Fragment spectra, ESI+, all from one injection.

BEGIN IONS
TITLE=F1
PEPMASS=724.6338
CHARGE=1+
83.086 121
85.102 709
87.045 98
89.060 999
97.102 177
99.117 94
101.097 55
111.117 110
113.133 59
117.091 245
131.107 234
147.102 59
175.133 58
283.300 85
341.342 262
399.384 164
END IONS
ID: Tentative composition C40H86NO9+. A better scan would help confirm this. Retention 12.6 min.
Ranked candidates for C40H82O9 [M+NH4]+: CCCCCCCCCCCCCCCCOCC(C)OCC(C)OCC(C)OCC(C)OCC(C)OCC(C)OCC(C)OCC(C)O (in silico) (0.12); none of these (0.88)
Peak assignments: 83.086: C6H11+; 85.102: C6H13+; 87.045: C4H7O2+; 97.102: C7H13+; 99.117: C7H15+; 101.097: C6H13O+; 111.117: C8H15+; 113.133: C8H17+; 117.091: C6H13O2+; 131.107: C7H15O2+; 147.102: C7H15O3+; 175.133: C9H19O3+; 283.300: C19H39O+; 341.342: C22H45O2+

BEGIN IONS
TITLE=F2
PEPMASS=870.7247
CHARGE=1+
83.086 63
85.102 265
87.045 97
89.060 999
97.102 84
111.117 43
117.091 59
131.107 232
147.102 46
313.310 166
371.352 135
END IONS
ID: Tentative composition C47H100NO12+. Retention 12.6 min.
Peak assignments: 83.086: C6H11+; 85.102: C6H13+; 87.045: C4H7O2+; 97.102: C7H13+; 111.117: C8H15+; 117.091: C6H13O2+; 131.107: C7H15O2+; 147.102: C7H15O3+; 313.310: C20H41O2+; 371.352: C23H47O3+

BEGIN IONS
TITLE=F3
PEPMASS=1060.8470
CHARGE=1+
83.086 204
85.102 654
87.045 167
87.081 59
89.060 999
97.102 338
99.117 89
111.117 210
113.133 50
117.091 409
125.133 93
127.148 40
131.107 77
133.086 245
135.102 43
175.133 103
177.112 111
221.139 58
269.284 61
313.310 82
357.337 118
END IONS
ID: Likely formula C56H114O16 ([M+NH4]+, ion C56H118NO16+). Retention 12.6 min.
Peak assignments: 83.086: C6H11+; 85.102: C6H13+; 87.045: C4H7O2+; 87.081: C5H11O+; 97.102: C7H13+; 99.117: C7H15+; 111.117: C8H15+; 113.133: C8H17+; 117.091: C6H13O2+; 125.133: C9H17+; 127.148: C9H19+; 131.107: C7H15O2+; 135.102: C6H15O3+; 175.133: C9H19O3+; 269.284: C18H37O+; 313.310: C20H41O2+; 357.337: C22H45O3+

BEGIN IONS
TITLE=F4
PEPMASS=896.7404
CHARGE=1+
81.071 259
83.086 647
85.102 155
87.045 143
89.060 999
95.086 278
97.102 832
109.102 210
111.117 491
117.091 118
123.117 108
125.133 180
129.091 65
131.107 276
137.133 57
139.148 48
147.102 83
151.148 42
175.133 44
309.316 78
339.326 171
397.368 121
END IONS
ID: Tentative composition C49H102NO12+. Retention 12.6 min.
Ranked candidates for C49H98O12 [M+NH4]+: CCCCCCCCC=CCCCCCCCCOCC(C)OCC(C)OCC(C)OCC(C)OCC(C)OCC(C)OCC(C)OCC(C)OCC(C)OCCOCCO (in silico) (0.10); none of these (0.90)
Peak assignments: 81.071: C6H9+; 83.086: C6H11+; 85.102: C6H13+; 87.045: C4H7O2+; 95.086: C7H11+; 97.102: C7H13+; 109.102: C8H13+; 111.117: C8H15+; 117.091: C6H13O2+; 123.117: C9H15+; 125.133: C9H17+; 129.091: C7H13O2+; 131.107: C7H15O2+; 137.133: C10H17+; 139.148: C10H19+; 147.102: C7H15O3+; 151.148: C11H19+; 175.133: C9H19O3+; 309.316: C21H41O+; 339.326: C22H43O2+; 397.368: C25H49O3+

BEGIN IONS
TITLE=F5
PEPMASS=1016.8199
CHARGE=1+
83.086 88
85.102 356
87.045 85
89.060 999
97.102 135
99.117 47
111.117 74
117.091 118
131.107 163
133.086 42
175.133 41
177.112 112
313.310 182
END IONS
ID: Small ions: 131.107 C7H15O2+, 117.091 C6H13O2+, 111.117 C8H15+, 97.102 C7H13+, 89.060 C4H9O2+, 87.045 C4H7O2+, 85.102 C6H13+, 83.086 C6H11+. Formula: undetermined. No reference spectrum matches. Retention 12.6 min.

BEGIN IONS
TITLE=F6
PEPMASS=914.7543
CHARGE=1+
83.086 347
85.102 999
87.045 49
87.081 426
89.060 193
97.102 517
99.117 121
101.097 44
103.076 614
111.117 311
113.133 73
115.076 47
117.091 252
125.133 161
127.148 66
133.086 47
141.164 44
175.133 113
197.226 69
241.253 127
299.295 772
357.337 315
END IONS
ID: Likely formula C49H100O13 ([M+NH4]+, ion C49H104NO13+). Retention 12.6 min.
Peak assignments: 83.086: C6H11+; 85.102: C6H13+; 87.045: C4H7O2+; 87.081: C5H11O+; 97.102: C7H13+; 99.117: C7H15+; 101.097: C6H13O+; 103.076: C5H11O2+; 111.117: C8H15+; 113.133: C8H17+; 115.076: C6H11O2+; 117.091: C6H13O2+; 125.133: C9H17+; 127.148: C9H19+; 141.164: C10H21+; 175.133: C9H19O3+; 197.226: C14H29+; 241.253: C16H33O+; 299.295: C19H39O2+; 357.337: C22H45O3+

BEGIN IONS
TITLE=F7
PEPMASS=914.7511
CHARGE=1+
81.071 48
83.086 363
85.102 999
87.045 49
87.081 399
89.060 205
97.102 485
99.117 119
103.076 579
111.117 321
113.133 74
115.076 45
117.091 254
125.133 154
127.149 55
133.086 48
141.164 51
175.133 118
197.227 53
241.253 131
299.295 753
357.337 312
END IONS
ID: Likely formula C49H100O13 ([M+NH4]+, ion C49H104NO13+). Retention 12.6 min.
Peak assignments: 81.071: C6H9+; 83.086: C6H11+; 85.102: C6H13+; 87.045: C4H7O2+; 87.081: C5H11O+; 97.102: C7H13+; 99.117: C7H15+; 103.076: C5H11O2+; 111.117: C8H15+; 113.133: C8H17+; 115.076: C6H11O2+; 117.091: C6H13O2+; 125.133: C9H17+; 127.149: C9H19+; 141.164: C10H21+; 175.133: C9H19O3+; 197.227: C14H29+; 241.253: C16H33O+; 299.295: C19H39O2+; 357.337: C22H45O3+

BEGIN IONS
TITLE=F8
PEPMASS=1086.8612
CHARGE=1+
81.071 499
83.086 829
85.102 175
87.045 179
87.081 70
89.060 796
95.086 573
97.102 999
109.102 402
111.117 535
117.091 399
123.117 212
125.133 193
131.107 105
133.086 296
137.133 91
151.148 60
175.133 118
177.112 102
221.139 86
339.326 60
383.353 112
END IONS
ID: Tentative composition C58H120NO16+. This ion alone may not settle the call. Retention 12.6 min.
Peak assignments: 81.071: C6H9+; 83.086: C6H11+; 85.102: C6H13+; 87.045: C4H7O2+; 87.081: C5H11O+; 95.086: C7H11+; 97.102: C7H13+; 109.102: C8H13+; 111.117: C8H15+; 117.091: C6H13O2+; 123.117: C9H15+; 125.133: C9H17+; 131.107: C7H15O2+; 137.133: C10H17+; 151.148: C11H19+; 175.133: C9H19O3+; 339.326: C22H43O2+; 383.353: C24H47O3+

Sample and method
Sample origin: Mus musculus
Instrument: Q Exactive
Preparation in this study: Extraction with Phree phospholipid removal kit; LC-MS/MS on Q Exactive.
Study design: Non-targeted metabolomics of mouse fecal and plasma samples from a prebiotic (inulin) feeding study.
Treatment: inulin prebiotic
Material: feces
Extract: Phree phospholipid removal kit
Study: Plasma and Fecal Samples
Keywords: metabolomics, plasma
